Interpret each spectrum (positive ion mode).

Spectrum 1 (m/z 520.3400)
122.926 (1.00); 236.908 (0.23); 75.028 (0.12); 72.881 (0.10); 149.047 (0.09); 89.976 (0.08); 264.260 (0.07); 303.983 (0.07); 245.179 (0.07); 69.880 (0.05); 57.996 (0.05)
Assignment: Likely siloxane background ion. A better scan would help confirm this. Estimated probability 0.93. RT = 1.9 min

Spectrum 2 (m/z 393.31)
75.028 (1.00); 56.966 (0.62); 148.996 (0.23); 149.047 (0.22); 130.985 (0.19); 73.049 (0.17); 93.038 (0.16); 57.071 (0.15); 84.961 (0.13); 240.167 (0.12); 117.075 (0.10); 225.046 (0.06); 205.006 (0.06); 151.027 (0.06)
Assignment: Likely siloxane background ion. A better scan would help confirm this. Estimated probability 0.93. RT = 1.6 min

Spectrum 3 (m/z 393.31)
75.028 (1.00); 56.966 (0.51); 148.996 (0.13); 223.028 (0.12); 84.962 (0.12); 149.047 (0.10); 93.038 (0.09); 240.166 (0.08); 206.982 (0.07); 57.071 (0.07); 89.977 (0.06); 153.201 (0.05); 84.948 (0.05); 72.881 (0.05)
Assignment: Likely siloxane background ion. A better scan would help confirm this. Estimated probability 0.93. RT = 1.9 min

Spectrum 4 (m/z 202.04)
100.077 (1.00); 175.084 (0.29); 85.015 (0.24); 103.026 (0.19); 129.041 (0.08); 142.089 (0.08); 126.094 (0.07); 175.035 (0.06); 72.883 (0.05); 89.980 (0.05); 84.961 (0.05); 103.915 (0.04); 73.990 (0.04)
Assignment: Likely inorganic or metal-containing ion. A better scan would help confirm this. Estimated probability 0.78. RT = 1.6 min

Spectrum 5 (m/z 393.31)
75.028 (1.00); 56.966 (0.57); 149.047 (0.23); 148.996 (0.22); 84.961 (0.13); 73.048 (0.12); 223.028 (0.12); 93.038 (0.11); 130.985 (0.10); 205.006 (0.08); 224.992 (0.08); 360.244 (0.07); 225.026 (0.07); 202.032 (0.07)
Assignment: Likely siloxane background ion. A better scan would help confirm this. Estimated probability 0.93. RT = 1.9 min

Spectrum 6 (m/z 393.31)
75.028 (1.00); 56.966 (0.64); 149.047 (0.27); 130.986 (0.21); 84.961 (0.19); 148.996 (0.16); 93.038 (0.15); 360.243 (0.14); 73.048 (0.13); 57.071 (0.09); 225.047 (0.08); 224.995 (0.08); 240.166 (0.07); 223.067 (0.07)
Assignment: Likely siloxane background ion. A better scan would help confirm this. Estimated probability 0.93. RT = 1.6 min

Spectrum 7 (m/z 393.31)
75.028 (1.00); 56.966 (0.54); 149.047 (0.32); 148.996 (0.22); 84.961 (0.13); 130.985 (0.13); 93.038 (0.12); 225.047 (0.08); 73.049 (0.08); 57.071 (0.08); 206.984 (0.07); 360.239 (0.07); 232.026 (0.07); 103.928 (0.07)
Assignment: Likely siloxane background ion. A better scan would help confirm this. Estimated probability 0.93. RT = 1.7 min

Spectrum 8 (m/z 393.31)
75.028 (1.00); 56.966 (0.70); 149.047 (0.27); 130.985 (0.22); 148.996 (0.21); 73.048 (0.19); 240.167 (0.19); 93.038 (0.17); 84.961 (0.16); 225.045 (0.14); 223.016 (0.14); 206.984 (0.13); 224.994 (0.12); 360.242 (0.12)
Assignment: Likely siloxane background ion. A better scan would help confirm this. Estimated probability 0.93. RT = 1.5 min

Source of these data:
The study covers: Bacteria, Fungi
MS platform: Q Exactive Plus
Material: building material coupon swab
Setting: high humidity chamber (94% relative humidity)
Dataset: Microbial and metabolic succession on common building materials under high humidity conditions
Tags: metabolomics, built environment
